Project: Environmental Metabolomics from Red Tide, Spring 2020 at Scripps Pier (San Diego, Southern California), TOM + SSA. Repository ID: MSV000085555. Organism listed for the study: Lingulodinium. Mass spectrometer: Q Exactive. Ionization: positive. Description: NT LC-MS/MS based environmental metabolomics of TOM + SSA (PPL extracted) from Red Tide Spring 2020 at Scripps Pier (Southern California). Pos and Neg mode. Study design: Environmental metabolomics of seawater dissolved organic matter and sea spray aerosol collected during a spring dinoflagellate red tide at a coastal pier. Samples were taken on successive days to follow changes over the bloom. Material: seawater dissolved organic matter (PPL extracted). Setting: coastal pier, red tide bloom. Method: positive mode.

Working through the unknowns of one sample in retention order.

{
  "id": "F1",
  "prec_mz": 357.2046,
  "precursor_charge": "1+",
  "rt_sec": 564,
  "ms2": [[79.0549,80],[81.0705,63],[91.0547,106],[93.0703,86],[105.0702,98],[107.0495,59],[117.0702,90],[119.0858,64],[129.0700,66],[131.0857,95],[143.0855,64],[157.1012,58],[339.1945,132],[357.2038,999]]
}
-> Tentative composition C20H30NaO4+. This ion alone may not settle the call. Confidence 0.81.
Fragment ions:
357.2038 C20H30NaO4+ (precursor)
339.1945 C20H28NaO3+ loss of H2O
157.1012 C12H13+
143.0855 C11H11+
131.0857 C10H11+
129.0700 C10H9+
119.0858 C9H11+
117.0702 C9H9+
107.0495 C7H7O+
105.0702 C8H9+
93.0703 C7H9+
91.0547 C7H7+
81.0705 C6H9+
79.0549 C6H7+

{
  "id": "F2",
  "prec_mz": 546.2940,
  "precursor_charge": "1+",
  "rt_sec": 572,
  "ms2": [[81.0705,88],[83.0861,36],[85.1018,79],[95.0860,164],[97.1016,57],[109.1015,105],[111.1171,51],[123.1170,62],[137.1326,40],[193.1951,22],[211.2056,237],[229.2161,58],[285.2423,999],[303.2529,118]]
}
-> A weak lead: SQMG 14:0, C23H44O11S, [M+NH4]+. Confidence 0.67.
Fragment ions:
303.2529 C17H35O4+
285.2423 C17H33O3+
229.2161 C14H29O2+
211.2056 C14H27O+
123.1170 C9H15+
111.1171 C8H15+
109.1015 C8H13+
97.1016 C7H13+
95.0860 C7H11+
85.1018 C6H13+
81.0705 C6H9+

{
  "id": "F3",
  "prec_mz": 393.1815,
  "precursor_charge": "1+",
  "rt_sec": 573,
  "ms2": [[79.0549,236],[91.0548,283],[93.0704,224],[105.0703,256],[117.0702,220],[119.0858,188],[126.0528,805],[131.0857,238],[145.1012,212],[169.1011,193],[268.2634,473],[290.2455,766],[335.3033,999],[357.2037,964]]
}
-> By mass alone: 169.1011 C13H13+, 145.1012 C11H13+, 131.0857 C10H11+, 119.0858 C9H11+, 117.0702 C9H9+, 105.0703 C8H9+, 93.0704 C7H9+, 91.0548 C7H7+.

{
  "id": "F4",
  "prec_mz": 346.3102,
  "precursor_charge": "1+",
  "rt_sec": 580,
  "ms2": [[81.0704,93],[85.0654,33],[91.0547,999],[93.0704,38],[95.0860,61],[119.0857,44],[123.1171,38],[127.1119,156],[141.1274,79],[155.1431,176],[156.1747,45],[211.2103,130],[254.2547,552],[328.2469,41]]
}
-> Likely formula C23H40NO ([M]+, ion C23H40NO+). Likely class: Benzene and substituted derivatives. Confidence 0.84.
Possible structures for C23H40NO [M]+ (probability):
6% CC(=O)CCCCCCCCCCCC[N+](C)(C)Cc1ccccc1
4% CCCCCCCCCCCC(=O)CC[N+](C)(C)Cc1ccccc1 (in silico)
3% CCCCCCCCC(=O)CCCCC[N+](C)(C)Cc1ccccc1 (in silico)
87% not listed
Fragment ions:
156.1747 C10H22N+
155.1431 C10H19O+
141.1274 C9H17O+
127.1119 C8H15O+
119.0857 C9H11+
95.0860 C7H11+
91.0547 C7H7+
81.0704 C6H9+

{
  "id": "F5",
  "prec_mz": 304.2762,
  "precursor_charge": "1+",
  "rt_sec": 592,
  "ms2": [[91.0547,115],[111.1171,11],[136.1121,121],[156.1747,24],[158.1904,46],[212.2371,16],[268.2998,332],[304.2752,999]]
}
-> Mass differences fit HCl to 268.2998. By mass alone: 158.1904 C10H24N+, 156.1747 C10H22N+, 136.1121 C9H14N+, 91.0547 C7H7+. Formula candidates: C18H39ClN+ 0.12.

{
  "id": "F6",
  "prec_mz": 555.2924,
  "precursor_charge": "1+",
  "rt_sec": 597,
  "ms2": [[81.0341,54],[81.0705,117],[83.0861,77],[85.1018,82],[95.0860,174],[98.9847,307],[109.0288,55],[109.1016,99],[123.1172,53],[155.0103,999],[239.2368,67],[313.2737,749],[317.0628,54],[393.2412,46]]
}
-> Likely the lipid LPI 16:0 (C25H49O12P, [M+H-H2O]+). Confidence 0.82.
Fragment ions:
393.2412 C19H38O6P+
317.0628 C9H18O10P+
313.2737 C19H37O3+
239.2368 C16H31O+
155.0103 C3H8O5P+
123.1172 C9H15+
109.1016 C8H13+
109.0288 C6H5O2+
98.9847 H4O4P+
95.0860 C7H11+
85.1018 C6H13+
83.0861 C6H11+
81.0705 C6H9+
81.0341 C5H5O+

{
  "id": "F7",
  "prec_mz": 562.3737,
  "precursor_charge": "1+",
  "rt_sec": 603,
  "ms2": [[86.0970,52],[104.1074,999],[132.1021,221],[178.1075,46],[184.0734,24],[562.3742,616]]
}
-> Tentative composition C32H52NO7+. Likely class: Glycerolipids. Confidence 0.85.
Fragment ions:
562.3742 C32H52NO7+ (precursor)
178.1075 C7H16NO4+
132.1021 C6H14NO2+
104.1074 C5H14NO+
86.0970 C5H12N+

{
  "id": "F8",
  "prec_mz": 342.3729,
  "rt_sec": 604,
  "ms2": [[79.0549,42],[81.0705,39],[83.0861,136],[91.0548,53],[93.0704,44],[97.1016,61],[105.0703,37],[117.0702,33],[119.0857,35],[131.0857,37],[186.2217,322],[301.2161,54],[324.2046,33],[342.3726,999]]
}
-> Tentative composition C22H48NO+. Confidence 0.53.
Fragment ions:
342.3726 C22H48NO+ (precursor)
186.2217 C12H28N+
97.1016 C7H13+
83.0861 C6H11+
81.0705 C6H9+

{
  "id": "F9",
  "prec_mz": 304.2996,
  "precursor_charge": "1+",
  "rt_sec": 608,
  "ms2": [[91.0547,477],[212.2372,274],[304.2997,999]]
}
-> Benzododecinium, CCCCCCCCCCCC[N+](C)(C)Cc1ccccc1 or a close isomer (C21H38N, [M]+). Likely class: Benzene and substituted derivatives. Confidence 0.97.
Possible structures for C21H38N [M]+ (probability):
97% Benzododecinium, CCCCCCCCCCCC[N+](C)(C)Cc1ccccc1
3% not listed
Fragment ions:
304.2997 C21H38N+ (precursor)
212.2372 C14H30N+ loss of C7H8
91.0547 C7H7+

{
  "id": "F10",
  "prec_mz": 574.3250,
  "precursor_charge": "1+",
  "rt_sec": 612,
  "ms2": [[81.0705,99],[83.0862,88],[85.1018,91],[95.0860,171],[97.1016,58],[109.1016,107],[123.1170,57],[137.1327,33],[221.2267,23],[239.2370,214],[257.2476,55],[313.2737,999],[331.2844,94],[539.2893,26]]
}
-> A weak lead: SQMG 16:0, C25H48O11S, [M+NH4]+. Confidence 0.59.
Fragment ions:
331.2844 C19H39O4+
313.2737 C19H37O3+
257.2476 C16H33O2+
239.2370 C16H31O+
123.1170 C9H15+
109.1016 C8H13+
97.1016 C7H13+
95.0860 C7H11+
85.1018 C6H13+
83.0862 C6H11+
81.0705 C6H9+

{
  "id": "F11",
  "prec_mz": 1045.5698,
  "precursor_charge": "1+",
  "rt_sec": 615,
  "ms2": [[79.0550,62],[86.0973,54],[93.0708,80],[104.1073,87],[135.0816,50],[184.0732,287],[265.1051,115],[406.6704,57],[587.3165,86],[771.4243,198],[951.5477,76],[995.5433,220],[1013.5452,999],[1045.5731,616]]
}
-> Likely formula C54H86O18 ([M+Na]+, ion C54H86NaO18+). This ion alone may not settle the call. Confidence 0.88.
Fragment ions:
1045.5731 C54H86NaO18+ (precursor)
1013.5452 C53H82NaO17+ loss of CH4O
265.1051 C12H18NaO5+
184.0732 C9H12O4+•
135.0816 C9H11O+
93.0708 C7H9+
79.0550 C6H7+

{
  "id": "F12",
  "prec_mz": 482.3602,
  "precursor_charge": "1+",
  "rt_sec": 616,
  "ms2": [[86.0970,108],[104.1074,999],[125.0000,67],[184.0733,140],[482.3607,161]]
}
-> Likely the lipid LPC O-16:0 (C24H52NO6P, [M+H]+). Confidence 0.84.
Fragment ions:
482.3607 C24H53NO6P+ (precursor)
184.0733 C5H15NO4P+
125.0000 C2H6O4P+
104.1074 C5H14NO+
86.0970 C5H12N+

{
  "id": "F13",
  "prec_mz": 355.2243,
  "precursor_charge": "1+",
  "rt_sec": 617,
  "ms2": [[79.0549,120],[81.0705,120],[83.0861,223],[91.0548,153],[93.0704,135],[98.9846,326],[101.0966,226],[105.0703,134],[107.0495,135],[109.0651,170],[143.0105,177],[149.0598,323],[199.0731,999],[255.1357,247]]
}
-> Likely formula C16H35O6P ([M+H]+, ion C16H36O6P+). Confidence 0.87.
Possible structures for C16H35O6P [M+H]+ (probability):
21% CCCCOCCOP(=O)(OCCCC)OCCOCCCC (in silico)
79% not listed
Fragment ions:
255.1357 C10H24O5P+
199.0731 C6H16O5P+
149.0598 C9H9O2+
143.0105 C2H8O5P+
109.0651 C7H9O+
107.0495 C7H7O+
105.0703 C8H9+
101.0966 C6H13O+
98.9846 H4O4P+
93.0704 C7H9+
91.0548 C7H7+
83.0861 C6H11+
81.0705 C6H9+
79.0549 C6H7+

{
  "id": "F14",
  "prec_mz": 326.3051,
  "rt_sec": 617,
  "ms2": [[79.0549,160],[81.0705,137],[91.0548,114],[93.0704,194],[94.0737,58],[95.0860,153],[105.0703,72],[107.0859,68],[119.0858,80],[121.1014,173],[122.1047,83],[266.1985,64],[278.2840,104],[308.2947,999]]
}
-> A weak lead: SPB 20:2;O2, C20H39NO2, [M+H]+. Confidence 0.72.
Fragment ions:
308.2947 C20H38NO+ loss of H2O
278.2840 C19H36N+ loss of CH4O2
121.1014 C9H13+
119.0858 C9H11+
107.0859 C8H11+
105.0703 C8H9+
95.0860 C7H11+
93.0704 C7H9+
91.0548 C7H7+
81.0705 C6H9+
79.0549 C6H7+

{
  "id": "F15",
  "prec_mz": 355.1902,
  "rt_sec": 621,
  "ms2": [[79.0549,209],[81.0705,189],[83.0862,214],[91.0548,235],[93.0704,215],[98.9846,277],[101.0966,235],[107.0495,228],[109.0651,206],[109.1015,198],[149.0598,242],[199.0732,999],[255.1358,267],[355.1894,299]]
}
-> Tentative composition C22H27O4+. Confidence 0.59.
Fragment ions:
355.1894 C22H27O4+ (precursor)
149.0598 C9H9O2+
109.1015 C8H13+
109.0651 C7H9O+
107.0495 C7H7O+
101.0966 C6H13O+
93.0704 C7H9+
91.0548 C7H7+
83.0862 C6H11+
81.0705 C6H9+
79.0549 C6H7+

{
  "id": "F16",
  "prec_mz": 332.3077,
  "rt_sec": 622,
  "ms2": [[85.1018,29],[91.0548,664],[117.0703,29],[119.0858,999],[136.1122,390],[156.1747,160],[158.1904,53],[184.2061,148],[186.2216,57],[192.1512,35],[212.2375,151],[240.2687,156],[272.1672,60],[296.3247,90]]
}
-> By mass alone: 158.1904 C10H24N+, 156.1747 C10H22N+, 136.1122 C9H14N+, 119.0858 C9H11+, 91.0548 C7H7+.

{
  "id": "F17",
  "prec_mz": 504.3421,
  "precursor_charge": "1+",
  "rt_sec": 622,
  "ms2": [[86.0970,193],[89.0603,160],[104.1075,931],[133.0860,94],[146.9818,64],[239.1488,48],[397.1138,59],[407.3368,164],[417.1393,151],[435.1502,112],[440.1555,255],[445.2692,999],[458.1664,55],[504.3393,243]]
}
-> A weak lead: LPC O-16:0, C24H52NO6P, [M+Na]+. Confidence 0.60.
Fragment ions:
504.3393 C24H52NNaO6P+ (precursor)
445.2692 C21H43NaO6P+ loss of C3H9N
146.9818 C2H5NaO4P+
104.1075 C5H14NO+
86.0970 C5H12N+

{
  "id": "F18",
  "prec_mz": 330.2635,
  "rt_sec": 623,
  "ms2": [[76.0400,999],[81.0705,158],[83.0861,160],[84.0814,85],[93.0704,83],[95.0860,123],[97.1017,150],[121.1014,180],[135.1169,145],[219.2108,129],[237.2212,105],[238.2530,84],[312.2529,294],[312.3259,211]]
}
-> Tentatively 3-hydroxyhexadecanoyl glycine, CCCCCCCCCCCCCC(O)CC(=O)NCC(=O)O or a related isomer (C18H35NO4, [M+H]+). Likely class: Carboxylic acids and derivatives. Confidence 0.60.
Possible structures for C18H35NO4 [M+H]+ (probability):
60% 3-hydroxyhexadecanoyl glycine, CCCCCCCCCCCCCC(O)CC(=O)NCC(=O)O
3% CCCCCCCCCC(O)CCCCCC(=O)NCC(=O)O (in silico)
37% not listed
Fragment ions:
312.2529 C18H34NO3+ loss of H2O
238.2530 C16H32N+ loss of C2H4O4
237.2212 C16H29O+ loss of C2H7NO3
219.2108 C16H27+
135.1169 C10H15+
121.1014 C9H13+
97.1017 C7H13+
95.0860 C7H11+
93.0704 C7H9+
84.0814 C5H10N+
83.0861 C6H11+
81.0705 C6H9+
76.0400 C2H6NO2+

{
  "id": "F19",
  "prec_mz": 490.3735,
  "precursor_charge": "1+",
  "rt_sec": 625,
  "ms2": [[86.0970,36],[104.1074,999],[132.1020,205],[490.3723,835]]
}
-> Likely LDGCC 16:0, CCCCCCCCCCCCCCCC(=O)OCC(O)COC(OCC[N+](C)(C)C)C(=O)[O-] or a close isomer (C26H51NO7, [M+H]+). Confidence 0.84.
Possible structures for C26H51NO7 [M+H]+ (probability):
84% LDGCC 16:0, CCCCCCCCCCCCCCCC(=O)OCC(O)COC(OCC[N+](C)(C)C)C(=O)[O-]
16% not listed
Fragment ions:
490.3723 C26H52NO7+ (precursor)
132.1020 C6H14NO2+
104.1074 C5H14NO+

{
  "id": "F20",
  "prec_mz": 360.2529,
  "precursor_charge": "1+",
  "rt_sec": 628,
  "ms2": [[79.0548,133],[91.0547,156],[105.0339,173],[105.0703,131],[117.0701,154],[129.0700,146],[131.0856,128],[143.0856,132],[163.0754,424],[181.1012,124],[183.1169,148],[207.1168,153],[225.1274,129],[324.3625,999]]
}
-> The ion is C22H34NO3+. Confidence 0.92.
Fragment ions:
183.1169 C14H15+
181.1012 C14H13+
163.0754 C10H11O2+
143.0856 C11H11+
131.0856 C10H11+
129.0700 C10H9+
117.0701 C9H9+
105.0703 C8H9+
105.0339 C7H5O+
91.0547 C7H7+
79.0548 C6H7+

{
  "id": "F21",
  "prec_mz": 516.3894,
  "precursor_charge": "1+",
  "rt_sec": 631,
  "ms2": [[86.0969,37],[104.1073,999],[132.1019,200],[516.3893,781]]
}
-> Tentatively LDGCC 18:1, CCCCCCCCC=CCCCCCCCC(=O)OCC(O)COC(OCC[N+](C)(C)C)C(=O)[O-] or a related isomer (C28H53NO7, [M+H]+). Confidence 0.63.
Possible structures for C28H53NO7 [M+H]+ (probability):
63% LDGCC 18:1, CCCCCCCCC=CCCCCCCCC(=O)OCC(O)COC(OCC[N+](C)(C)C)C(=O)[O-]
37% not listed
Fragment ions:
516.3893 C28H54NO7+ (precursor)
132.1019 C6H14NO2+
104.1073 C5H14NO+

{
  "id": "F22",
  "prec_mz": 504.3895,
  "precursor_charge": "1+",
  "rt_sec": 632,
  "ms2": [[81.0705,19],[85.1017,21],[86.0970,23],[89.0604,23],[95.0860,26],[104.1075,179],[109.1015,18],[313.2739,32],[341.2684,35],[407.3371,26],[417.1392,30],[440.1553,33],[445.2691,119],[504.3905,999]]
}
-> Tentative composition C27H54NO7+. The call may need more than this one scan. Confidence 0.69.
Fragment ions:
504.3905 C27H54NO7+ (precursor)
407.3371 C22H47O6+ loss of C5H7NO
341.2684 C20H37O4+
313.2739 C19H37O3+
109.1015 C8H13+
95.0860 C7H11+
85.1017 C6H13+
81.0705 C6H9+

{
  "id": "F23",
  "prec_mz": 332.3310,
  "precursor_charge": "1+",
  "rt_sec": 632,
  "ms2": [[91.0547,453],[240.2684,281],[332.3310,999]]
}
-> Benzyl-dimethyl-tetradecylammonium, CCCCCCCCCCCCCC[N+](C)(C)Cc1ccccc1 or a close isomer (C23H42N, [M]+). Likely class: Benzene and substituted derivatives. Confidence 0.97.
Possible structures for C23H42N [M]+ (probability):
48% Benzyl-dimethyl-tetradecylammonium, CCCCCCCCCCCCCC[N+](C)(C)Cc1ccccc1
52% not listed
Fragment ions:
332.3310 C23H42N+ (precursor)
240.2684 C16H34N+ loss of C7H8
91.0547 C7H7+

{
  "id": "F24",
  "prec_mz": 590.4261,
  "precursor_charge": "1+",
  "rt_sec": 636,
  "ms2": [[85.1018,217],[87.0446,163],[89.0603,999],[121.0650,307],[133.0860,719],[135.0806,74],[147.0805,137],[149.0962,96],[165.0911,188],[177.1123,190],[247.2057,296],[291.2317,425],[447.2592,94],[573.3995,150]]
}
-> Tentatively CCCCCCCCCc1ccc(OCCOCCOCCOCCOCCOCCOCCOCCO)cc1 or a related isomer (C31H56O9, [M+NH4]+). Likely class: Phenol ethers. Confidence 0.52.
Possible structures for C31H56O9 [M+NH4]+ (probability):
30% CCCCCCCCCc1ccc(OCCOCCOCCOCCOCCOCCOCCOCCO)cc1
20% CCCCCCC(C)(C)c1ccc(OCCOCCOCCOCCOCCOCCOCCOCCO)cc1
50% not listed
Fragment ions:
573.3995 C31H57O9+ loss of NH3
447.2592 C22H39O9+
291.2317 C19H31O2+
247.2057 C17H27O+
165.0911 C10H13O2+
149.0962 C10H13O+
147.0805 C10H11O+
135.0806 C9H11O+
121.0650 C8H9O+
87.0446 C4H7O2+
85.1018 C6H13+

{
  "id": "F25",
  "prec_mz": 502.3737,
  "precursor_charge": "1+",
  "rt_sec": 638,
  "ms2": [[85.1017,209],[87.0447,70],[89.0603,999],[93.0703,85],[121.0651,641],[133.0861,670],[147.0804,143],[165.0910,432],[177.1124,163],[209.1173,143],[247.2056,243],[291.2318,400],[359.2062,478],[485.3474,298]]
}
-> Tentatively CCCCCCCCCc1ccc(OCCOCCOCCOCCOCCOCCO)cc1 or a related isomer (C27H48O7, [M+NH4]+). Likely class: Benzene and substituted derivatives. Confidence 0.51.
Possible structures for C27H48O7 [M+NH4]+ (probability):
21% CCCCCCC(C)(C)c1ccc(OCCOCCOCCOCCOCCOCCO)cc1
14% CCCCCCCCCc1ccc(OCCOCCOCCOCCOCCOCCO)cc1
65% not listed
Fragment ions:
485.3474 C27H49O7+ loss of NH3
359.2062 C18H31O7+
247.2056 C17H27O+
209.1173 C12H17O3+
165.0910 C10H13O2+
147.0804 C10H11O+
121.0651 C8H9O+
93.0703 C7H9+
87.0447 C4H7O2+
85.1017 C6H13+

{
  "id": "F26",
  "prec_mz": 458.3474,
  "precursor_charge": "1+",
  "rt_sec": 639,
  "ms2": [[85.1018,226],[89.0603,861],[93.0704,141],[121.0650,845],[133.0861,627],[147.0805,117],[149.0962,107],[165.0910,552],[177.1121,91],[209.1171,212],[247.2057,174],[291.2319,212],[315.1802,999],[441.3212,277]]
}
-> Tentatively CCCCCCCCCc1ccc(OCCOCCOCCOCCOCCO)cc1 or a related isomer (C25H44O6, [M+NH4]+). Likely class: Benzene and substituted derivatives. Confidence 0.51.
Possible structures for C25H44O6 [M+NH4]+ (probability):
28% CCCCCCC(C)(C)c1ccc(OCCOCCOCCOCCOCCO)cc1
14% CCCCCCCCCc1ccc(OCCOCCOCCOCCOCCO)cc1
58% not listed
Fragment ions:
441.3212 C25H45O6+ loss of NH3
315.1802 C16H27O6+
247.2057 C17H27O+
209.1171 C12H17O3+
165.0910 C10H13O2+
149.0962 C10H13O+
147.0805 C10H11O+
121.0650 C8H9O+
93.0704 C7H9+
85.1018 C6H13+

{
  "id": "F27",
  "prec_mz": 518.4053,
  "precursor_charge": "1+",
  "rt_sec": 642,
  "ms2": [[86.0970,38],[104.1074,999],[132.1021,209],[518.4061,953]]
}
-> Tentatively LDGCC 18:0, CCCCCCCCCCCCCCCCCC(=O)OCC(O)COC(OCC[N+](C)(C)C)C(=O)[O-] or a related isomer (C28H55NO7, [M+H]+). Confidence 0.51.
Possible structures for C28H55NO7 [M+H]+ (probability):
43% LDGCC 18:0, CCCCCCCCCCCCCCCCCC(=O)OCC(O)COC(OCC[N+](C)(C)C)C(=O)[O-]
57% not listed
Fragment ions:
518.4061 C28H56NO7+ (precursor)
132.1021 C6H14NO2+
104.1074 C5H14NO+

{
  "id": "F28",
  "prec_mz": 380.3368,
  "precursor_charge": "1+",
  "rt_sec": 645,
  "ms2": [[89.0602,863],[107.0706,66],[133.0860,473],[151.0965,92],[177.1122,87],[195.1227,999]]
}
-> Tentatively 3,6,9,12-Tetraoxatetracosan-1-ol, CCCCCCCCCCCCOCCOCCOCCOCCO or a related isomer (C20H42O5, [M+NH4]+). Likely class: Organooxygen compounds. Confidence 0.69.
Possible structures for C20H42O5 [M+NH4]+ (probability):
69% 3,6,9,12-Tetraoxatetracosan-1-ol, CCCCCCCCCCCCOCCOCCOCCOCCO
9% 2-[2-[2-(2-dodecan-2-yloxyethoxy)ethoxy]ethoxy]ethanol, CCCCCCCCCCC(C)OCCOCCOCCOCCO
6% 2-[2-[2-(2-dodecan-3-yloxyethoxy)ethoxy]ethoxy]ethanol, CCCCCCCCCC(CC)OCCOCCOCCOCCO
16% not listed
Fragment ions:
195.1227 C8H19O5+
151.0965 C6H15O4+
107.0706 C4H11O3+

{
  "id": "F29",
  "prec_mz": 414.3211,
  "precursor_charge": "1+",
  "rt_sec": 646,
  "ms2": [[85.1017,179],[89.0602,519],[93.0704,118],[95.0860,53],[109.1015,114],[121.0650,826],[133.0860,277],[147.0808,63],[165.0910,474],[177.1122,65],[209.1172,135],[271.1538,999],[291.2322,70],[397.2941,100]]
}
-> Likely formula C23H40O5 ([M+NH4]+, ion C23H44NO5+). Confidence 0.99.
Possible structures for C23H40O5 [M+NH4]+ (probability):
30% CCCCCCC(C)(C)c1ccc(OCCOCCOCCOCCO)cc1
70% not listed
Fragment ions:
271.1538 C14H23O5+
209.1172 C12H17O3+
165.0910 C10H13O2+
147.0808 C10H11O+
121.0650 C8H9O+
109.1015 C8H13+
95.0860 C7H11+
93.0704 C7H9+
85.1017 C6H13+
